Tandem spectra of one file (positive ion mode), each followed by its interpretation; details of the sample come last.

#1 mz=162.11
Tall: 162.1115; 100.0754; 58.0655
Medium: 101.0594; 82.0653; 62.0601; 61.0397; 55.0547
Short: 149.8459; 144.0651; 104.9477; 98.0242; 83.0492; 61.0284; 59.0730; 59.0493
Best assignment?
No confident formula. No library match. Retention time: 611 s.

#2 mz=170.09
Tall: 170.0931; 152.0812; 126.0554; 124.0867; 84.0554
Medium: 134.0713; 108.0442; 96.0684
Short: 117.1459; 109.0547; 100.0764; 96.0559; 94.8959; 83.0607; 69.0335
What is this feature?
Low-mass fragments fit 96.0559 C4H6N3+. No confident formula. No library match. Retention time: 612 s.

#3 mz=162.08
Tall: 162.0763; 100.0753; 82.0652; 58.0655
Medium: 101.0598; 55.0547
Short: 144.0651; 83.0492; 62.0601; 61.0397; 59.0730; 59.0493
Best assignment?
Low-mass fragments fit 100.0753 C5H10NO+, 82.0652 C5H8N+, 58.0655 C3H8N+. No confident formula. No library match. Retention time: 612 s.

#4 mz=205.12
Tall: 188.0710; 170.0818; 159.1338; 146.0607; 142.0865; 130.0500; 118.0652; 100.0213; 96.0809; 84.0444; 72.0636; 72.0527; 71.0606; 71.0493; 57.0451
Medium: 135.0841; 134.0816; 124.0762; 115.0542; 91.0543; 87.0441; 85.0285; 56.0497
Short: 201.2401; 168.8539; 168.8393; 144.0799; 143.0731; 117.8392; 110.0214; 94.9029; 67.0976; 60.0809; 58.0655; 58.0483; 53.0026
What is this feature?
Low-mass fragments fit 130.0500 C5H8NO3+, 84.0444 C4H6NO+, 71.0606 C3H7N2+. Often a marker: 84.0444 (glutamate or glutamine fragment); isomers are possible. No confident formula. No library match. Retention time: 612 s.

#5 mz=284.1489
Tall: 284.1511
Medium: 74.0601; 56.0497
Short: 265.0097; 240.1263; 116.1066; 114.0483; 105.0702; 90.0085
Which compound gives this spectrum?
Low-mass fragments fit 105.0702 C8H9+, 74.0601 C3H8NO+, 56.0497 C3H6N+. No confident formula. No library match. Retention time: 613 s.

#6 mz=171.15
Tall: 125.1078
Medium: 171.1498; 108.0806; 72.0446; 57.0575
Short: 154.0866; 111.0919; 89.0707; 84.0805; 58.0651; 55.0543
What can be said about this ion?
Low-mass fragments fit 125.1078 C7H13N2+, 84.0805 C5H10N+, 72.0446 C3H6NO+. No confident formula. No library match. Retention time: 614 s.

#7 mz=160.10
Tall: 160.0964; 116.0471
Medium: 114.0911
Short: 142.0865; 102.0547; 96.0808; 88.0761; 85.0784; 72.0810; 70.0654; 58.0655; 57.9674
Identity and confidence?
No confident formula. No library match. Retention time: 614 s.

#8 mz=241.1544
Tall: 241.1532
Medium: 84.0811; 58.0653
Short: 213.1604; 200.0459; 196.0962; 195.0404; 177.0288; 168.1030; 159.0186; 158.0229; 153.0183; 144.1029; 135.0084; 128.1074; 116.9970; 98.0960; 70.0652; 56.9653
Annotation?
Low-mass fragments fit 84.0811 C5H10N+, 70.0652 C4H8N+, 58.0653 C3H8N+. Often a marker: 84.0811 (lysine or pipecolate immonium), 70.0652 (proline immonium); isomers are possible. No confident formula. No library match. Retention time: 614 s.

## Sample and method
Sample origin: Homo sapiens
Instrument: Q Exactive
Sample: extract: chloroform/methanol/water (1:3:1); smoking: ExSmoker; material: urine; method: pHILIC, Q Exactive, positive mode MS/MS; clinical group: resistant hypertension patients
Dataset: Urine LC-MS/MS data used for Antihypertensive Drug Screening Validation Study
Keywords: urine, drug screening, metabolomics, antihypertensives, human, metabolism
